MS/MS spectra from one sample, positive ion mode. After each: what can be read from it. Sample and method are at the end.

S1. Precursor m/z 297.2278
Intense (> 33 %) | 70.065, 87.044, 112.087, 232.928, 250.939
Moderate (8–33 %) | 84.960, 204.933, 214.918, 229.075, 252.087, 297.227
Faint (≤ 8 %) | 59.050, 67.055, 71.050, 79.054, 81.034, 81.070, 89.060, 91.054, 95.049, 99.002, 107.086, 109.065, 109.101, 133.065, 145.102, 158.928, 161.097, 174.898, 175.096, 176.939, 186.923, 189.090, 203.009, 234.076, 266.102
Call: Low-mass fragments fit 87.044 C4H7O2+, 81.070 C6H9+, 70.065 C4H8N+. Possible markers: 70.065 (proline immonium). No formula scored well. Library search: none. tR 2.5 min.

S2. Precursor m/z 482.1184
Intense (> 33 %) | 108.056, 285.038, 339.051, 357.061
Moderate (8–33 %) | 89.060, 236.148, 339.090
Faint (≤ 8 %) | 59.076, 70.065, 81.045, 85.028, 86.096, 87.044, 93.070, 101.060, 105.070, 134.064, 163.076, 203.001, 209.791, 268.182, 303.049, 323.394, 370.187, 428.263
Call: Low-mass fragments fit 105.070 C8H9+, 89.060 C4H9O2+, 86.096 C5H12N+, 81.045 C4H5N2+, 70.065 C4H8N+. Possible markers: 89.060 (polyethylene glycol unit). No formula scored well. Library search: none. tR 2.4 min.

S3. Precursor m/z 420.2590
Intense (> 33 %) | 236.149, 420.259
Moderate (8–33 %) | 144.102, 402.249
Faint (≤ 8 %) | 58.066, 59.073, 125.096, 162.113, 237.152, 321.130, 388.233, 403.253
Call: Best ion formula, uncertain: C20H38NO8+. tR 2.4 min.
Peak formulas, by exact mass: 58.066 C3H8N+; 144.102 C7H14NO2+; 236.149 C10H22NO5+; 388.233 C19H34NO7+ (loss of CH4O); 402.249 C20H36NO7+ (loss of H2O); 420.259 C20H38NO8+ (precursor)

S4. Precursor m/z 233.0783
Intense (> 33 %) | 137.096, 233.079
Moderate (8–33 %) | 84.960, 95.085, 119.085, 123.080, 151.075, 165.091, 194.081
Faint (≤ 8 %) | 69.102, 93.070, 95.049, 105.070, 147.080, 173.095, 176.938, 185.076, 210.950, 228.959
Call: C11H14NaO4+; most likely C11H14O4 as [M+Na]+. No structure assigned. This scan alone may not settle the call. tR 2.5 min.
Peak formulas, by exact mass: 93.070 C7H9+; 95.049 C6H7O+; 95.085 C7H11+; 105.070 C8H9+; 119.085 C9H11+; 123.080 C8H11O+; 137.096 C9H13O+ (loss of C2HNaO3); 147.080 C10H11O+ (loss of CH3NaO3); 151.075 C9H11O2+ (loss of C2H3NaO2); 165.091 C10H13O2+ (loss of CHNaO2); 233.079 C11H14NaO4+ (precursor)

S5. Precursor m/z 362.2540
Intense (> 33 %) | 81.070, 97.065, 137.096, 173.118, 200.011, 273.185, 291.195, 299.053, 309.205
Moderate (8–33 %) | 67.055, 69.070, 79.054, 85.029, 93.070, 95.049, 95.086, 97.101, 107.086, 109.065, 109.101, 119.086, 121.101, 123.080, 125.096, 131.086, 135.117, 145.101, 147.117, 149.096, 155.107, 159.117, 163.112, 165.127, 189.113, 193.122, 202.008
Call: [M+NH4]+ of C18H32O6; a weak lead is delta14-9-PhytoF, CCC(O)C=CC(O)C1CC(O)C(CCCCCCCC(=O)O)O1 or something close to it. tR 2.5 min.
Candidates for C18H32O6 [M+NH4]+, with the chance of each: delta14-10-PhytoF, CCC(O)C=CC1OC(C(O)CCCCCCCC(=O)O)CC1O: 13%; delta14-9-PhytoF, CCC(O)C=CC(O)C1CC(O)C(CCCCCCCC(=O)O)O1: 9%; delta10-13-PhytoF, CCC1OC(C(O)C=CC(O)CCCCCCCC(=O)O)CC1O: 4%; FA 18:2+4O, CCC(O)C1CC(O)C(C=CC(O)CCCCCCCC(=O)O)O1: 4%; none of these: 70%
Peak formulas, by exact mass: 67.055 C5H7+; 69.070 C5H9+; 79.054 C6H7+; 81.070 C6H9+; 85.029 C4H5O2+; 93.070 C7H9+; 95.049 C6H7O+; 95.086 C7H11+; 97.065 C6H9O+; 97.101 C7H13+; 107.086 C8H11+; 109.065 C7H9O+; 109.101 C8H13+; 119.086 C9H11+; 121.101 C9H13+; 123.080 C8H11O+; 125.096 C8H13O+; 131.086 C10H11+; 135.117 C10H15+; 137.096 C9H13O+; 145.101 C11H13+; 147.117 C11H15+; 149.096 C10H13O+; 155.107 C9H15O2+; 159.117 C12H15+; 163.112 C11H15O+; 165.127 C11H17O+; 173.118 C9H17O3+; 189.113 C9H17O4+; 193.122 C12H17O2+; 273.185 C18H25O2+ (loss of H11NO4); 291.195 C18H27O3+ (loss of H9NO3); 309.205 C18H29O4+ (loss of 2 H2O + NH3)

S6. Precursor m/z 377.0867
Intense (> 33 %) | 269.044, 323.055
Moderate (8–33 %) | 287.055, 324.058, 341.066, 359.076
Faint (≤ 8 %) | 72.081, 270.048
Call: Tentatively Conprotocetraric acid, Cc1cc(O)c(CO)c2c1C(=O)Oc1c(CO)c(O)c(C(=O)O)c(C)c1O2 (C18H16O9, [M+H]+). tR 2.4 min.
Candidates for C18H16O9 [M+H]+, with the chance of each: Conprotocetraric acid, Cc1cc(O)c(CO)c2c1C(=O)Oc1c(CO)c(O)c(C(=O)O)c(C)c1O2: 69%; none of these: 31%
Peak formulas, by exact mass: 269.044 C15H9O5+; 287.055 C15H11O6+ (loss of C3H6O3); 323.055 C18H11O6+ (loss of 3 H2O); 341.066 C18H13O7+ (loss of 2 H2O); 359.076 C18H15O8+ (loss of H2O)

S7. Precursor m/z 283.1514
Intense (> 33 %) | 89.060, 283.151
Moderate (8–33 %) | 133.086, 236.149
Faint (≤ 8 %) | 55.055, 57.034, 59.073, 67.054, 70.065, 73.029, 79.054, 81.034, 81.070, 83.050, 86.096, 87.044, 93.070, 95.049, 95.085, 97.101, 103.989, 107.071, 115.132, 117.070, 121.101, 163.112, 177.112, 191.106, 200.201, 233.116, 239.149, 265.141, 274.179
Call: Low-mass fragments fit 121.101 C9H13+, 89.060 C4H9O2+, 73.029 C3H5O2+. Possible markers: 89.060 (polyethylene glycol unit). No formula scored well. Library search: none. tR 2.6 min.

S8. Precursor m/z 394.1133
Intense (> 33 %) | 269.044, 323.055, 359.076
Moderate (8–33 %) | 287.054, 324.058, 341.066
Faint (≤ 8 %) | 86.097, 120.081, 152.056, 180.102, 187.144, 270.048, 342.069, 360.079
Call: Tentatively Conprotocetraric acid, Cc1cc(O)c(CO)c2c1C(=O)Oc1c(CO)c(O)c(C(=O)O)c(C)c1O2 (C18H16O9, [M+NH4]+). Class: Depsides and depsidones. tR 2.4 min.
Candidates for C18H16O9 [M+NH4]+, with the chance of each: Conprotocetraric acid, Cc1cc(O)c(CO)c2c1C(=O)Oc1c(CO)c(O)c(C(=O)O)c(C)c1O2: 52%; none of these: 48%
Peak formulas, by exact mass: 180.102 C10H14NO2+; 269.044 C15H9O5+; 287.054 C15H11O6+; 323.055 C18H11O6+ (loss of H9NO3); 341.066 C18H13O7+ (loss of 2 H2O + NH3); 359.076 C18H15O8+ (loss of H2O + NH3)

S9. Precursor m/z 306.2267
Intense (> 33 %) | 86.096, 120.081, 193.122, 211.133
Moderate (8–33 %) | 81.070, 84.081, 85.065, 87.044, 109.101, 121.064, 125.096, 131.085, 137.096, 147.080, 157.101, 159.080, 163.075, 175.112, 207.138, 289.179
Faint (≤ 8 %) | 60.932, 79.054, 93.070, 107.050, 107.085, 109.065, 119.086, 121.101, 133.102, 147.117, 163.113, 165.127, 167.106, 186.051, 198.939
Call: Best ion formula, uncertain: C15H32NO5+. This scan alone may not settle the call. tR 2.6 min.
Peak formulas, by exact mass: 79.054 C6H7+; 81.070 C6H9+; 85.065 C5H9O+; 87.044 C4H7O2+; 93.070 C7H9+; 107.050 C7H7O+; 107.085 C8H11+; 109.065 C7H9O+; 109.101 C8H13+; 119.086 C9H11+; 121.064 C8H9O+; 121.101 C9H13+; 125.096 C8H13O+; 131.085 C10H11+; 133.102 C10H13+; 137.096 C9H13O+; 147.080 C10H11O+; 147.117 C11H15+; 157.101 C12H13+; 159.080 C11H11O+; 163.075 C10H11O2+; 163.113 C11H15O+; 165.127 C11H17O+; 167.106 C10H15O2+; 175.112 C12H15O+; 193.122 C12H17O2+; 207.138 C13H19O2+ (loss of C2H13NO3); 211.133 C12H19O3+ (loss of C3H13NO2)

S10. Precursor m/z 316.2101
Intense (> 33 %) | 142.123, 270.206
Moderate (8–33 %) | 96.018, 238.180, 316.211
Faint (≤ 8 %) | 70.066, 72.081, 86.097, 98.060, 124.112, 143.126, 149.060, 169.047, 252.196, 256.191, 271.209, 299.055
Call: C16H30NO5+; most likely C16H29NO5 as [M+H]+. No structure assigned. tR 2.4 min.
Peak formulas, by exact mass: 72.081 C4H10N+; 86.097 C5H12N+; 98.060 C5H8NO+; 142.123 C8H16NO+; 149.060 C9H9O2+; 238.180 C14H24NO2+ (loss of C2H6O3); 252.196 C15H26NO2+ (loss of CH2O2 + H2O); 256.191 C14H26NO3+ (loss of C2H4O2); 270.206 C15H28NO3+ (loss of CH2O2); 316.211 C16H30NO5+ (precursor)

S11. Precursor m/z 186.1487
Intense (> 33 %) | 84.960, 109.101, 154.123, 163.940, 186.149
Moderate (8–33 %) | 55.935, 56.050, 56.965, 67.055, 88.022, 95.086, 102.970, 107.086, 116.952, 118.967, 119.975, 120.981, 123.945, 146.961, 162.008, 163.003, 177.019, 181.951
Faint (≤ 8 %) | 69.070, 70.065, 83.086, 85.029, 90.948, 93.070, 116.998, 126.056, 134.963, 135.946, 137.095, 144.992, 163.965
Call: C10H20NO2+; most likely C10H19NO2 as [M+H]+. No structure assigned. Some main peaks are unassigned, so the spectrum may be mixed. tR 2.4 min.

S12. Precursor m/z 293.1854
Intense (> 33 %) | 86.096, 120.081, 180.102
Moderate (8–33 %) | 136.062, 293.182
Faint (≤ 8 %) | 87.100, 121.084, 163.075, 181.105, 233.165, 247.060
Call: [M+H]+ of C16H24N2O3; probably COC(=O)C(Cc1ccccc1)NC(=O)C(N)CC(C)C or a near isomer. Class: Carboxylic acids and derivatives. tR 2.4 min.
Candidates for C16H24N2O3 [M+H]+, with the chance of each: COC(=O)C(Cc1ccccc1)NC(=O)C(N)CC(C)C: 70%; none of these: 30%
Peak formulas, by exact mass: 86.096 C5H12N+; 120.081 C8H10N+; 180.102 C10H14NO2+

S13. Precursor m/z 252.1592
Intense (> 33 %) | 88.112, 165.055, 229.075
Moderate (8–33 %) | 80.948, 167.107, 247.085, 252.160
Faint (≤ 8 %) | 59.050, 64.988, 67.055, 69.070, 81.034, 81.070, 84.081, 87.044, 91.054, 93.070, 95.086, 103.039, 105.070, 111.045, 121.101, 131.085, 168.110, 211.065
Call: Best ion formula, uncertain: C14H22NO3+. tR 2.4 min.
Peak formulas, by exact mass: 59.050 C3H7O+; 67.055 C5H7+; 81.034 C5H5O+; 81.070 C6H9+; 87.044 C4H7O2+; 88.112 C5H14N+; 91.054 C7H7+; 93.070 C7H9+; 95.086 C7H11+; 105.070 C8H9+; 111.045 C6H7O2+; 121.101 C9H13+; 131.085 C10H11+; 165.055 C9H9O3+ (loss of C5H13N); 167.107 C10H15O2+ (loss of C4H7NO); 252.160 C14H22NO3+ (precursor)

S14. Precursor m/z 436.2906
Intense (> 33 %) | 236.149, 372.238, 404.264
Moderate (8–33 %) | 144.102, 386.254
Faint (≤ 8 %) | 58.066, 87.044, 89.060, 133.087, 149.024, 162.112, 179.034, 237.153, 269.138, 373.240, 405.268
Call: Mass differences fit CH4O to 404.264. Formula candidates: C21H42NO8+ 0.54. If C21H42NO8+: main product ions: 404.264 C20H38NO7+, 386.254 C20H36NO6+, 372.238 C19H34NO6+, 236.149 C10H22NO5+, 149.024 C8H5O3+, 89.060 C4H9O2+. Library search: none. tR 2.5 min.

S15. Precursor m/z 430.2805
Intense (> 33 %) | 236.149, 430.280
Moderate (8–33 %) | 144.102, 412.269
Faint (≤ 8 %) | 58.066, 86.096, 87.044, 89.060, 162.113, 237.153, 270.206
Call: C22H40NO7+; most likely C22H39NO7 as [M+H]+. No structure assigned. tR 2.6 min.
Peak formulas, by exact mass: 58.066 C3H8N+; 86.096 C5H12N+; 87.044 C4H7O2+; 144.102 C7H14NO2+; 236.149 C10H22NO5+; 270.206 C15H28NO3+; 412.269 C22H38NO6+ (loss of H2O); 430.280 C22H40NO7+ (precursor)

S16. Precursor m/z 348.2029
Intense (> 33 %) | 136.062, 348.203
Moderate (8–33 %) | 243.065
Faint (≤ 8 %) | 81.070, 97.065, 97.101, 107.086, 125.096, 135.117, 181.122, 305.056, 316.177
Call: Low-mass fragments fit 135.117 C10H15+, 97.101 C7H13+. No formula scored well. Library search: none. tR 2.5 min.

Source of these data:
Source given for the study: environmental samples
Acquired on: Q Exactive
Preparation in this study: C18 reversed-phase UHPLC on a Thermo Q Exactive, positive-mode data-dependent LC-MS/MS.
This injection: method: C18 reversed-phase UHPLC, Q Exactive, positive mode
Study: EMP 500 Metabolomics
Repository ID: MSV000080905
